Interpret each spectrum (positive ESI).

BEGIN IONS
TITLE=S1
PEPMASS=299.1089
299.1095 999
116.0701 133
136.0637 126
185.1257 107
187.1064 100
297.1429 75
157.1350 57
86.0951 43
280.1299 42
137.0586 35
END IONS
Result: Unknown. Elutes at 2.1 min.

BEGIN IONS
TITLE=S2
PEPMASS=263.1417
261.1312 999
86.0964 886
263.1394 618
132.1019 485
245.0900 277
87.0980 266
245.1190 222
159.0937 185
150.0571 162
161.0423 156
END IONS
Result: By mass alone: 132.1019 C6H14NO2+, 86.0964 C5H12N+. Commonly read as 86.0964 (leucine or isoleucine immonium), though other structures fit. Elutes at 2.1 min.

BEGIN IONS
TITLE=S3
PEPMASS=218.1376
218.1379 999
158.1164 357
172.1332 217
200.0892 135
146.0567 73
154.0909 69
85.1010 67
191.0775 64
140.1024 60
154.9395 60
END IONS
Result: Tentative composition C10H20NO4+. Elutes at 2.1 min.

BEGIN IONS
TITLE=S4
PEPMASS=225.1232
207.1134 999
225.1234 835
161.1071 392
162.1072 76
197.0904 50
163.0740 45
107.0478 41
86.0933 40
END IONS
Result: C11H17N2O3+; most likely C11H16N2O3 as [M+H]+. No structure assigned. Elutes at 2.1 min.

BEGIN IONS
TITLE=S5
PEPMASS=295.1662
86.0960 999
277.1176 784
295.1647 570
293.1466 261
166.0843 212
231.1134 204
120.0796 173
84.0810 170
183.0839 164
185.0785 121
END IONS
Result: The ion is C15H23N2O4+. A better scan would help confirm this. Elutes at 2.1 min.

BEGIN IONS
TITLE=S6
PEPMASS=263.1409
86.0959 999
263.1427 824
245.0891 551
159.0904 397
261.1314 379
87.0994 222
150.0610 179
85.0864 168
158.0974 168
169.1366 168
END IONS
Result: By mass alone: 86.0959 C5H12N+. Commonly read as 86.0959 (leucine or isoleucine immonium), though other structures fit. Elutes at 2.1 min.

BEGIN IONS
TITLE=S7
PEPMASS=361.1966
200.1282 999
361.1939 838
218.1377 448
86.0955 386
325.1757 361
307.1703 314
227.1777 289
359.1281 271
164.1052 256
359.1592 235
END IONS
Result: Precursor loses 2 H2O to 325.1757. Formula candidates: C16H29N2O7+ 0.54. The first would be C16H28N2O7 as [M+H]+. Assuming C16H29N2O7+: main product ions: 325.1757 C16H25N2O5+, 218.1377 C10H20NO4+, 200.1282 C10H18NO3+, 86.0955 C5H12N+. Elutes at 2.2 min.

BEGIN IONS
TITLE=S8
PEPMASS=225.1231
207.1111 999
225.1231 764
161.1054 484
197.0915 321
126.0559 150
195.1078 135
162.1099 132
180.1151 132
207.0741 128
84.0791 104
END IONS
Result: Tentative composition C11H17N2O3+. Elutes at 2.2 min.

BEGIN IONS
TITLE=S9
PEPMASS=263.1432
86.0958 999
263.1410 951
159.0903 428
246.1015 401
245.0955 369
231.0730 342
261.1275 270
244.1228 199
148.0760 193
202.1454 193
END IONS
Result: By mass alone: 86.0958 C5H12N+. Commonly read as 86.0958 (leucine or isoleucine immonium), though other structures fit. Elutes at 2.2 min.

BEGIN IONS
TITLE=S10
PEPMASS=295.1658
86.0959 999 C5H12N+
295.1660 262 C15H23N2O4+ (precursor)
182.0820 209
166.0833 198
277.1173 163
120.0794 138
293.1225 123
87.1010 112
293.1501 98
231.1090 91
END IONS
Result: C15H23N2O4+; most likely C15H22N2O4 as [M+H]+. No structure assigned. A better scan would help confirm this. (p = 0.91). Elutes at 2.2 min.
Structure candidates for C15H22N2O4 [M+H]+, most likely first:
- 0.19 H-Leu-Tyr-OH, CC(C)CC(N)C(=O)NC(Cc1ccc(O)cc1)C(=O)O
- 0.09 Ile-Tyr, CCC(C)C(N)C(=O)NC(Cc1ccc(O)cc1)C(=O)O
- 0.72 other

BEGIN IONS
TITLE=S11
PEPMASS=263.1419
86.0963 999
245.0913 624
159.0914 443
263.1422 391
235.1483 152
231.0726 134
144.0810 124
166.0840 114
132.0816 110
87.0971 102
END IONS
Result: By mass alone: 86.0963 C5H12N+. Commonly read as 86.0963 (leucine or isoleucine immonium), though other structures fit. Elutes at 2.2 min.

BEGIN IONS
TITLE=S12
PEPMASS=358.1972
116.0702 999 C5H10NO2+
243.1352 808 C14H17N3O+•
86.0958 702 C5H12N+
227.0998 554
199.1824 484
215.1408 432 C13H17N3+•
200.1298 335 C13H16N2+•
358.1919 270
197.1291 185
182.1181 175 C10H16NO2+
END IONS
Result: Tentative composition C16H28N3O6+. (p = 0.60). Elutes at 2.2 min.
Structure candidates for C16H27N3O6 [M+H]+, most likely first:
- 0.19 Ile-Glu-Pro, CCC(C)C(N)C(=O)NC(CCC(=O)O)C(=O)N1CCCC1C(=O)O
- 0.08 Leu-Glu-Pro, CC(C)CC(N)C(=O)NC(CCC(=O)O)C(=O)N1CCCC1C(=O)O
- 0.06 Glu-Ile-Pro, CCC(C)C(NC(=O)C(N)CCC(=O)O)C(=O)N1CCCC1C(=O)O
- 0.05 Glu-Leu-Pro, CC(C)CC(NC(=O)C(N)CCC(=O)O)C(=O)N1CCCC1C(=O)O
- 0.62 other

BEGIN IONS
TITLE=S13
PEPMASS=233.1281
188.0705 999 C11H10NO2+ loss of C2H7N
102.0553 858 C4H8NO2+
233.1291 815 C13H17N2O2+ (precursor)
146.0589 702 C9H8NO+ loss of C4H9NO
144.0782 158
189.0741 131
86.0954 127 C5H12N+
118.0670 118
117.0714 103
188.0324 78
END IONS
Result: C13H17N2O2+; most likely C13H16N2O2 as [M+H]+. No structure assigned. A better scan would help confirm this. (p = 0.93). Elutes at 2.2 min.
Structure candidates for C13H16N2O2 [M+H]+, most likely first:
- 0.48 2-(dimethylamino)-3-(1H-indol-3-yl)propanoic acid, CN(C)C(Cc1c[nH]c2ccccc12)C(=O)O
- 0.52 other

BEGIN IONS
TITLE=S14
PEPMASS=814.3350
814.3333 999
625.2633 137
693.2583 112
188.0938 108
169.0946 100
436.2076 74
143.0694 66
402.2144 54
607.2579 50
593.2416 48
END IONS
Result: Unassigned. Elutes at 2.2 min.

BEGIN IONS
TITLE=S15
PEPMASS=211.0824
211.0825 999 C8H11N4O3+ (precursor)
96.0435 152 C5H6NO+
154.0613 134 C6H8N3O2+ loss of C2H3NO
196.0589 60 C7H8N4O3+•
126.0654 47 C5H8N3O+ loss of C3H3NO2
175.0900 22
192.1016 21
153.0578 20
151.1111 17
167.0908 16
END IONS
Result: Tentatively 1,3,7-trimethyluric acid, Cn1c(=O)c2c(nc(O)n2C)n(C)c1=O (C8H10N4O3, [M+H]+). (p = 0.58). Elutes at 2.2 min.
Structure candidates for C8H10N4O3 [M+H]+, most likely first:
- 0.58 1,3,7-trimethyluric acid, Cn1c(=O)c2c(nc(O)n2C)n(C)c1=O
- 0.14 1,3,9-trimethyluric acid, Cn1c(=O)c2[nH]c(=O)n(C)c2n(C)c1=O
- 0.12 1,7,9-trimethyl-3H-purine-2,6,8-trione, Cn1c(=O)[nH]c2c(c1=O)n(C)c(=O)n2C
- 0.16 other

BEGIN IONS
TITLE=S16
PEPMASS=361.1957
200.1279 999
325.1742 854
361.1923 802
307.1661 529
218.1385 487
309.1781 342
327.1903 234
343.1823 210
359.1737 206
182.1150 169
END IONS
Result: Precursor loses 2 H2O to 325.1742. Elutes at 2.2 min.

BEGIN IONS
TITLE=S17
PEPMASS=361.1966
200.1269 999 C10H18NO3+
361.1948 845 C16H29N2O7+ (precursor)
307.1606 629
325.1759 491 C16H25N2O5+ loss of 2 H2O
343.1835 484
326.1786 225
164.1052 219
182.1197 197
309.1792 181
231.0939 178
END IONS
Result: C16H29N2O7+; most likely C16H28N2O7 as [M+H]+. No structure assigned. (p = 0.71). Elutes at 2.2 min.

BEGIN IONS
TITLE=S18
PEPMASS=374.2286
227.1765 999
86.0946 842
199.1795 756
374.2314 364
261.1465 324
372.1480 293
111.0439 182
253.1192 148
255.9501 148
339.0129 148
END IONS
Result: By mass alone: 111.0439 C6H7O2+. Elutes at 2.2 min.

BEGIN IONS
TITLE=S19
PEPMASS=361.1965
200.1279 999 C10H18NO3+
361.1964 627 C16H29N2O7+ (precursor)
325.1748 458 C16H25N2O5+ loss of 2 H2O
307.1641 282 C16H23N2O4+ loss of 3 H2O
218.1377 253 C10H20NO4+
86.0955 208 C5H12N+
343.1832 207
309.1801 176
182.1156 162
212.0923 120 C10H14NO4+
END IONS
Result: Tentative composition C16H29N2O7+. (p = 0.57). Elutes at 2.2 min.

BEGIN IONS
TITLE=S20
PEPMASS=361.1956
200.1278 999 C10H18NO3+
361.1954 892 C16H29N2O7+ (precursor)
325.1749 696 C16H25N2O5+ loss of 2 H2O
218.1408 323 C13H18N2O+•
307.1631 275
326.1789 247
164.1072 243 C10H14NO+
309.1840 225
227.1755 223 C12H23N2O2+
199.1795 193 C11H23N2O+
END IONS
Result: Tentative composition C16H29N2O7+. (p = 0.81). Elutes at 2.3 min.

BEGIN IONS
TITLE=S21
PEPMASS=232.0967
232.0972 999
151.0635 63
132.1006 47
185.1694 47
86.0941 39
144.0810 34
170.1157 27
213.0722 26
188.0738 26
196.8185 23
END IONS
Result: The ion is C13H14NO3+. A better scan would help confirm this. Elutes at 2.3 min.

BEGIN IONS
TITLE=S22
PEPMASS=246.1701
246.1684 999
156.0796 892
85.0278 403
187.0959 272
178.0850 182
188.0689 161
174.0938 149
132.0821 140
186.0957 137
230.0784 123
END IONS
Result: The ion is C12H24NO4+. A better scan would help confirm this. Elutes at 2.3 min.

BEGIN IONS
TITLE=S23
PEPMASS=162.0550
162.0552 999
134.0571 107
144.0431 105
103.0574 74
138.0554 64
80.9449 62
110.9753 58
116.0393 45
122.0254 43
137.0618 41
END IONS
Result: Tentative composition C9H8NO2+. Elutes at 2.3 min.

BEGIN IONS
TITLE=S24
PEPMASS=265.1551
120.0802 999 C8H10N+
265.1522 260 C14H21N2O3+ (precursor)
220.1602 53
231.0627 48
221.0590 46
121.0817 45
163.0972 45
162.0938 41
115.0886 41
END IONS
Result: C14H21N2O3+; most likely C14H20N2O3 as [M+H]+. No structure assigned. (p = 0.83). Elutes at 2.3 min.

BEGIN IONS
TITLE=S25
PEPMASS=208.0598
162.0539 999 C9H8NO2+ loss of CH2O2
208.0586 199 C10H10NO4+ (precursor)
190.0496 150 C10H8NO3+ loss of H2O
136.0766 89
163.0581 82
116.0483 50 C8H6N+ loss of C2H4O4
193.0865 44
146.0606 42 C9H8NO+ loss of CH2O3
END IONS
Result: C10H10NO4+; most likely C10H9NO4 as [M+H]+. No structure assigned. A better scan would help confirm this. (p = 0.91). Elutes at 2.3 min.
Structure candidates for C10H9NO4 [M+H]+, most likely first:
- 0.15 2-(6-hydroxy-2-oxo-1,3-dihydroindol-3-yl)acetic acid, O=C(O)CC1C(=O)Nc2cc(O)ccc21
- 0.06 2-(5-hydroxy-2-oxo-1,3-dihydroindol-3-yl)acetic acid, O=C(O)CC1C(=O)Nc2ccc(O)cc21 (in silico)
- 0.79 other

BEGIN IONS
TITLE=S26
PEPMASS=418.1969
418.1989 999 C21H28N3O6+ (precursor)
194.0805 533 C10H12NO3+
137.0239 212 C7H5O3+
416.1821 105
265.1477 78
272.1021 67 C14H14N3O3+
195.0794 66 C14H11O+
144.0781 64
138.0236 58
399.2654 56
END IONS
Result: Tentative composition C21H28N3O6+. (p = 0.59). Elutes at 2.3 min.
Structure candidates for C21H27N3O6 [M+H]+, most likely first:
- 0.16 O=C(NCCCCNCCCNC(=O)c1cccc(O)c1O)c1cccc(O)c1O
- 0.08 mygalin, O=C(NCCCCNCCCNC(=O)c1cc(O)ccc1O)c1cc(O)ccc1O
- 0.05 CN(CCCNC(=O)c1cccc(O)c1O)CCCNC(=O)c1cccc(O)c1O (in silico)
- 0.71 other

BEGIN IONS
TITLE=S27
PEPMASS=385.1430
385.1430 999 C17H25N2O6S+ (precursor)
237.0580 720 C12H13O3S+
326.1048 571 C15H20NO5S+ loss of C2H5NO
181.0856 501 C10H13O3+
194.0387 224 C10H10O2S+•
314.1054 219 C14H20NO5S+ loss of C3H5NO
225.0574 146 C11H13O3S+
238.0603 96
222.1117 73 C12H16NO3+
227.0723 68 C11H15O3S+
END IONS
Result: Tentative composition C17H25N2O6S+. (p = 0.72). Elutes at 2.3 min.

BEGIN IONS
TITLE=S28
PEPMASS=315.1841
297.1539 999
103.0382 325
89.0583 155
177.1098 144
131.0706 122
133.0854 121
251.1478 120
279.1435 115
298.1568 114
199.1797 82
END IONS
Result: Probably not a sample metabolite as such: magnesium adduct ion, MgC15H31O3S+. (p = 0.50). Elutes at 2.4 min.

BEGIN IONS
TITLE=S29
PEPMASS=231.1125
158.0956 999 C11H12N+ loss of C2H3NO2
231.1125 565 C13H15N2O2+ (precursor)
214.0890 294
168.0803 216 C12H10N+ loss of CH5NO2
144.0799 205 C10H10N+ loss of C3H5NO2
188.0712 197
154.0637 175
130.0636 170
157.0878 159 C11H11N+•
156.0828 92
END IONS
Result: Likely Tetrahydroharman-3-carboxylic acid, CC1NC(C(=O)O)Cc2c1[nH]c1ccccc21 (C13H14N2O2, [M+H]+). Class: Harmala alkaloids. A better scan would help confirm this. (p = 0.77). Elutes at 2.4 min.
Structure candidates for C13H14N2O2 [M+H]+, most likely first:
- 0.77 Tetrahydroharman-3-carboxylic acid, CC1NC(C(=O)O)Cc2c1[nH]c1ccccc21
- 0.23 other

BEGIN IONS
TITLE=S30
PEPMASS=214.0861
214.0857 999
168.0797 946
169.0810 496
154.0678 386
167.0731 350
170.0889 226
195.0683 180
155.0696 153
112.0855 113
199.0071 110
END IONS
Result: The ion is C13H12NO2+. A better scan would help confirm this. Elutes at 2.4 min.

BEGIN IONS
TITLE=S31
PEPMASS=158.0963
158.0955 999 C11H12N+ (precursor)
143.0730 358 C10H9N+•
156.0798 62
130.0634 39
117.0581 35
143.0076 28
126.0442 27
118.0598 23
125.0065 20
131.0682 20
END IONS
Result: C11H12N+; most likely C11H11N as [M+H]+. No structure assigned. A better scan would help confirm this. (p = 0.88). Elutes at 2.4 min.

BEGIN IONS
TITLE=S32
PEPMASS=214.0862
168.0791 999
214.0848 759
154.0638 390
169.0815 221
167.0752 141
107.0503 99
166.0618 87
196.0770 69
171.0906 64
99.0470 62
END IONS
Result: Tentative composition C13H12NO2+. Elutes at 2.4 min.

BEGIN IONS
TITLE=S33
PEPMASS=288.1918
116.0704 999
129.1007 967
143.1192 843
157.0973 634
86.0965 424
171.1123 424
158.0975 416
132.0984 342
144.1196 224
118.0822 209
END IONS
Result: C13H26N3O4+; most likely C13H25N3O4 as [M+H]+. No structure assigned. Elutes at 2.4 min.

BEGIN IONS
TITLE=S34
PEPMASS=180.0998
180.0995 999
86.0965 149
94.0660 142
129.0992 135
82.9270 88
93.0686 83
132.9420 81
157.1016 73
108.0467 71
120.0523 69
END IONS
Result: Tentative composition C8H15NNaO2+. A better scan would help confirm this. Elutes at 2.5 min.

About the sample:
Source: Homo sapiens
MS platform: maXis impact HD
Sample: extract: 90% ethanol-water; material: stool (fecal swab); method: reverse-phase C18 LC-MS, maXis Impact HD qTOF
Data set: American Gut Phase 1 - Metabolomics
